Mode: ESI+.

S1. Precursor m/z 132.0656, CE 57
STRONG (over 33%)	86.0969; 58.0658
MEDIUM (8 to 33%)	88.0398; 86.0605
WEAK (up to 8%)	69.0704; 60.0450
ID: Best ion formula, uncertain: C5H10NO3+. Possibly formed in the source. Some main peaks are unassigned, so the spectrum may be mixed. The spectrum may be mixed. Observed at 2.2 min.

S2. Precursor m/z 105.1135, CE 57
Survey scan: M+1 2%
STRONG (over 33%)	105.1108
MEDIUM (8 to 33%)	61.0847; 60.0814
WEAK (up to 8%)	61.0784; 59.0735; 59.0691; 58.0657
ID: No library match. No confident formula. Small ions: 60.0814 C3H10N+, 58.0657 C3H8N+. Observed at 1.8 min.

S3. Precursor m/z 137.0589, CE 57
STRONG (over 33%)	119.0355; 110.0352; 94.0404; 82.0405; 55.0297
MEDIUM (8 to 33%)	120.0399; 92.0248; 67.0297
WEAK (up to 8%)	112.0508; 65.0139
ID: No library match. No confident formula. Small ions: 110.0352 C4H4N3O+, 94.0404 C4H4N3+, 92.0248 C4H2N3+, 82.0405 C3H4N3+, 67.0297 C3H3N2+. The spectrum may be mixed. Observed at 1.7 min.

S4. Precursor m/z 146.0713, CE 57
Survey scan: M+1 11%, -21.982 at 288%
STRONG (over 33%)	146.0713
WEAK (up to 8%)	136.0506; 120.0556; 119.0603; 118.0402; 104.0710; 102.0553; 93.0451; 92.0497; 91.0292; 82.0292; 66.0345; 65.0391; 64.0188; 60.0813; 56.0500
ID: Best ion formula, uncertain: C8H8N3+. Estimated probability 0.66. Observed at 1.7 min.
Chance of each structure for C8H7N3 [M+H]+: 4-ethenyl-7H-pyrrolo[2,3-d]pyrimidine, C=Cc1ncnc2[nH]ccc12 0.07 | 2-ethenyl-5H-pyrrolo[3,2-d]pyrimidine, C=Cc1ncc2[nH]ccc2n1 0.05 | 2-ethenyl-7H-pyrrolo[2,3-d]pyrimidine, C=Cc1ncc2cc[nH]c2n1 0.04 | something else 0.84
Annotated peaks: m/z 64.0188 C4H2N+ | m/z 65.0391 C5H5+ | m/z 66.0345 C4H4N+ | m/z 91.0292 C5H3N2+ | m/z 92.0497 C6H6N+ | m/z 93.0451 C5H5N2+ | m/z 118.0402 C6H4N3+ | m/z 119.0603 C7H7N2+ | m/z 120.0556 C6H6N3+ | m/z 146.0713 C8H8N3+ (precursor)

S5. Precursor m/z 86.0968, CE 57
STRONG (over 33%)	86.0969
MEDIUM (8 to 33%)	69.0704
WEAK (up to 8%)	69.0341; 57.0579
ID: C5H12N+; most likely C5H11N as [M+H]+. No structure assigned. Estimated probability 0.85. Observed at 1.7 min.
Chance of each structure for C5H11N [M+H]+: Piperidine, C1CCNCC1 0.39 | 3-methylbutan-1-imine, CC(C)CC=N 0.10 | 2-methylbutan-1-imine, CCC(C)C=N 0.04 | something else 0.47
Annotated peaks: m/z 69.0704 C5H9+ | m/z 86.0969 C5H12N+ (precursor)

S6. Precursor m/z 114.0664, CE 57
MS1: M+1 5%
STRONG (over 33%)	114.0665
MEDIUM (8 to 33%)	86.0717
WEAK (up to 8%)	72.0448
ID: Ion formula C4H8N3O+; adduct and structure open. Possibly formed in the source. Estimated probability 0.99. Observed at 1.8 min.
Annotated peaks: m/z 72.0448 C3H6NO+ | m/z 86.0717 C3H8N3+ | m/z 114.0665 C4H8N3O+ (precursor)

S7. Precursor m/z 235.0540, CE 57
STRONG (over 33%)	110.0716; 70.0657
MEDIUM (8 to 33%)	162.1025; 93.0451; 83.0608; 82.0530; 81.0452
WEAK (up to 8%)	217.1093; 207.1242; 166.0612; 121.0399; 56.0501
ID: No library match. No confident formula. Small ions: 93.0451 C5H5N2+, 83.0608 C4H7N2+, 81.0452 C4H5N2+, 70.0657 C4H8N+, 56.0501 C3H6N+. The spectrum may be mixed. Observed at 2.1 min.

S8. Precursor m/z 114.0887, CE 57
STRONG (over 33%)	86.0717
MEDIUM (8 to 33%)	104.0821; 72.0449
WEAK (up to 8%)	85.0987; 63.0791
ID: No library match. No confident formula. Small ions: 86.0717 C3H8N3+. The spectrum may be mixed. Observed at 1.7 min.

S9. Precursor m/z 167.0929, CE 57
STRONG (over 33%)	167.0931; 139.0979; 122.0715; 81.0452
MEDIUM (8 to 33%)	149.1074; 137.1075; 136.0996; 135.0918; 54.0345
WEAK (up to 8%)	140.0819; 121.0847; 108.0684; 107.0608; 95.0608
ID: Tentatively 4-amino-5-formamidomethyl-2-methylpyrimidine, Cc1ncc(CNC=O)c(N)n1 (C7H10N4O, [M+H]+). Estimated probability 0.65. Observed at 1.8 min.
Chance of each structure for C7H10N4O [M+H]+: 4-amino-5-formamidomethyl-2-methylpyrimidine, Cc1ncc(CNC=O)c(N)n1 0.65 | something else 0.35
Annotated peaks: m/z 54.0345 C3H4N+ | m/z 81.0452 C4H5N2+ | m/z 95.0608 C5H7N2+ | m/z 107.0608 C6H7N2+ | m/z 122.0715 C6H8N3+ | m/z 139.0979 C6H11N4+ | m/z 167.0931 C7H11N4O+ (precursor)

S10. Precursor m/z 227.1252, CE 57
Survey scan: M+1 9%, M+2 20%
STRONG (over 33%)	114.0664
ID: Ion formula C8H15N6O2+; adduct and structure open. Estimated probability 0.99. Observed at 1.7 min.
Annotated peaks: m/z 114.0664 C4H8N3O+

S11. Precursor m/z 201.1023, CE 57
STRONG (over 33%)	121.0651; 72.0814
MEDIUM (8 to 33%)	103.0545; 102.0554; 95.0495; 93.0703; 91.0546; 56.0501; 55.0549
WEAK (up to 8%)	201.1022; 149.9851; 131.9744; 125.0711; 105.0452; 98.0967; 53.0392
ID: Best ion formula, uncertain: C12H13N2O+. Estimated probability 0.66. The spectrum may be mixed. Observed at 1.4 min.
Annotated peaks: m/z 53.0392 C4H5+ | m/z 55.0549 C4H7+ | m/z 56.0501 C3H6N+ | m/z 91.0546 C7H7+ | m/z 93.0703 C7H9+ | m/z 95.0495 C6H7O+ | m/z 103.0545 C8H7+ | m/z 105.0452 C6H5N2+ | m/z 121.0651 C8H9O+ | m/z 201.1022 C12H13N2O+ (precursor)

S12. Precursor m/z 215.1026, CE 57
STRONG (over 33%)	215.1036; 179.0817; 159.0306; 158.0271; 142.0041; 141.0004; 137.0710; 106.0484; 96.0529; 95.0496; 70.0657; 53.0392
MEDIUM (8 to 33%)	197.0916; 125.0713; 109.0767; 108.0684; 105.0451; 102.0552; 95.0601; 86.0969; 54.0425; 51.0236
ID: C9H15N2O4+; most likely C9H14N2O4 as [M+H]+. No structure assigned. Estimated probability 0.96. The spectrum may be mixed. Observed at 1.4 min.
Chance of each structure for C9H14N2O4 [M+H]+: 1-(5-methylpyrazin-2-yl)butane-1,2,3,4-tetrol, Cc1cnc(C(O)C(O)C(O)CO)cn1 0.13 | 1-(6-methylpyrazin-2-yl)butane-1,2,3,4-tetrol, Cc1cncc(C(O)C(O)C(O)CO)n1 0.10 | something else 0.77
Annotated peaks: m/z 51.0236 C4H3+ | m/z 53.0392 C4H5+ | m/z 70.0657 C4H8N+ | m/z 86.0969 C5H12N+ | m/z 95.0496 C6H7O+ | m/z 95.0601 C5H7N2+ | m/z 102.0552 C4H8NO2+ | m/z 105.0451 C6H5N2+ | m/z 108.0684 C6H8N2+• | m/z 109.0767 C6H9N2+ | m/z 125.0713 C6H9N2O+ | m/z 137.0710 C7H9N2O+ | m/z 179.0817 C9H11N2O2+ | m/z 215.1036 C9H15N2O4+ (precursor)

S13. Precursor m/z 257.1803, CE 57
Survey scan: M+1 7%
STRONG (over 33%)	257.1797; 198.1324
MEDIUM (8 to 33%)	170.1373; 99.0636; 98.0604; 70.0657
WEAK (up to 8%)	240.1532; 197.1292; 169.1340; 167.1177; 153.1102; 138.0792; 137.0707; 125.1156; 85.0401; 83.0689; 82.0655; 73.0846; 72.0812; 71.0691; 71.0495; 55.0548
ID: Ion formula C11H22N5O2+; adduct and structure open. What was isolated is the M+1 isotope of that ion. Observed at 2.2 min.

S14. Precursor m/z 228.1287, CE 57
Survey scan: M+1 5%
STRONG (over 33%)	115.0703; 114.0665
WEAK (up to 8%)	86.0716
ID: Ion formula C8H15N6O2+; adduct and structure open. What was isolated is the M+1 isotope of that ion. Estimated probability 0.97. Observed at 1.8 min.

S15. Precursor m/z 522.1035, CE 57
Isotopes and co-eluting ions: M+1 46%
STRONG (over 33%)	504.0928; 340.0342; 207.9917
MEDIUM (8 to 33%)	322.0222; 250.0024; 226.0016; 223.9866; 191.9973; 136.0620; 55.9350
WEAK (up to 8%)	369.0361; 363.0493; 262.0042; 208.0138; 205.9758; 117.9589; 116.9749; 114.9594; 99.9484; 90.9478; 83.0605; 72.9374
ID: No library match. No confident formula. Small ions: 136.0620 C5H6N5+, 83.0605 C4H7N2+. Observed at 1.8 min.

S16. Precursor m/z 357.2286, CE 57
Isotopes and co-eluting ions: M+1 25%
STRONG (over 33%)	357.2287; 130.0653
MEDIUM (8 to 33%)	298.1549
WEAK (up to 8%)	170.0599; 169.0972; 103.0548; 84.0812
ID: Best ion formula, uncertain: C20H29N4O2+. Estimated probability 0.69. Observed at 2.1 min.
Annotated peaks: m/z 84.0812 C5H10N+ | m/z 103.0548 C8H7+ | m/z 130.0653 C9H8N+ | m/z 169.0972 C8H13N2O2+ | m/z 298.1549 C17H20N3O2+ | m/z 357.2287 C20H29N4O2+ (precursor)

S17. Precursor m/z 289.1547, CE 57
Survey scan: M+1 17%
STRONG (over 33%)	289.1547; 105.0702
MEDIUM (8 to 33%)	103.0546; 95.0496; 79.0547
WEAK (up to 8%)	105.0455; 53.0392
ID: C16H21N2O3+; most likely C16H20N2O3 as [M+H]+. No structure assigned. Estimated probability 0.72. Observed at 2.0 min.
Annotated peaks: m/z 79.0547 C6H7+ | m/z 95.0496 C6H7O+ | m/z 103.0546 C8H7+ | m/z 105.0455 C6H5N2+ | m/z 105.0702 C8H9+ | m/z 289.1547 C16H21N2O3+ (precursor)

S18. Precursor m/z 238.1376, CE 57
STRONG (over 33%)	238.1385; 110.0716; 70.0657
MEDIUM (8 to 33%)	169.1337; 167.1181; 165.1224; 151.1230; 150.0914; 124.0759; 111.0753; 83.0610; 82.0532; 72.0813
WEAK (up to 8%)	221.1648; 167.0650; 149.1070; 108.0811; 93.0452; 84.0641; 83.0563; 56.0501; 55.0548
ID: Best ion formula, uncertain: C11H17N4O2+. What was isolated is the M+1 isotope of that ion. Estimated probability 0.80. The spectrum may be mixed. Observed at 2.1 min.

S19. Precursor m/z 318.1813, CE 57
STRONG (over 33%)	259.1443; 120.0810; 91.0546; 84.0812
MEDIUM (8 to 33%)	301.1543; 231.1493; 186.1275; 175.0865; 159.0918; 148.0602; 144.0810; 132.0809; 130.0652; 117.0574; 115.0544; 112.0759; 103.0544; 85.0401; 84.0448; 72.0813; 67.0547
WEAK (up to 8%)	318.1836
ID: Best ion formula, uncertain: C17H24N3O3+. Estimated probability 0.52. The spectrum may be mixed. Observed at 2.1 min.
Chance of each structure for C17H23N3O3 [M+H]+: tryptophylisoleucine, CCC(C)C(NC(=O)C(N)Cc1c[nH]c2ccccc12)C(=O)O 0.19 | CC(C)CC(NC(=O)C(N)Cc1c[nH]c2ccccc12)C(=O)O 0.11 | something else 0.70
Annotated peaks: m/z 67.0547 C5H7+ | m/z 72.0813 C4H10N+ | m/z 84.0448 C4H6NO+ | m/z 84.0812 C5H10N+ | m/z 85.0401 C3H5N2O+ | m/z 91.0546 C7H7+ | m/z 103.0544 C8H7+ | m/z 112.0759 C6H10NO+ | m/z 115.0544 C9H7+ | m/z 120.0810 C8H10N+ | m/z 130.0652 C9H8N+ | m/z 132.0809 C9H10N+ | m/z 144.0810 C10H10N+ | m/z 159.0918 C10H11N2+ | m/z 175.0865 C10H11N2O+ | m/z 186.1275 C13H16N+ | m/z 231.1493 C14H19N2O+ | m/z 259.1443 C15H19N2O2+ | m/z 318.1836 C17H24N3O3+ (precursor)

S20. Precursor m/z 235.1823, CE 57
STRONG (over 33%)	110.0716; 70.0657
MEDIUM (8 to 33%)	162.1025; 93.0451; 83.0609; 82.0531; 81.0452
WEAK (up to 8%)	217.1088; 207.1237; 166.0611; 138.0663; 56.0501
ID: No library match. No confident formula. Small ions: 93.0451 C5H5N2+, 83.0609 C4H7N2+, 81.0452 C4H5N2+, 70.0657 C4H8N+, 56.0501 C3H6N+. The spectrum may be mixed. Observed at 2.1 min.

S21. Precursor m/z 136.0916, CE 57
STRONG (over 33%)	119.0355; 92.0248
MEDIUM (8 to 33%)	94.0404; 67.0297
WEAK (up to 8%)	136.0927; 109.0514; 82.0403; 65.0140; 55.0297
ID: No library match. No confident formula. The spectrum may be mixed. Observed at 1.6 min.

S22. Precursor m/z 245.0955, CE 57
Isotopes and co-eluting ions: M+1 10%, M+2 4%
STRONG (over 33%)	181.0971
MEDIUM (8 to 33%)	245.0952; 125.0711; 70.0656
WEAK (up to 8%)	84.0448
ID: [M+H]+ of C10H16N2O3S; a weak lead is Cyclo(L-Pro-OMet), C[S+]([O-])CCC1NC(=O)C2CCCN2C1=O or something close to it. Class: Carboxylic acids and derivatives. Estimated probability 0.66. Observed at 1.2 min.
Chance of each structure for C10H16N2O3S [M+H]+: Cyclo(L-Pro-OMet), C[S+]([O-])CCC1NC(=O)C2CCCN2C1=O 0.66 | something else 0.34
Annotated peaks: m/z 70.0656 C4H8N+ | m/z 125.0711 C6H9N2O+ | m/z 181.0971 C9H13N2O2+ | m/z 245.0952 C10H17N2O3S+ (precursor)

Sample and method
Mass spectrometer: Thermo Q Exactive HF hybrid Orbitrap
Dose: 20 µM
Material: bacterial growth medium
Medium: Brain Heart Infusion
Run type: medium control
Treatment: Carbinoxaminemaleate
Run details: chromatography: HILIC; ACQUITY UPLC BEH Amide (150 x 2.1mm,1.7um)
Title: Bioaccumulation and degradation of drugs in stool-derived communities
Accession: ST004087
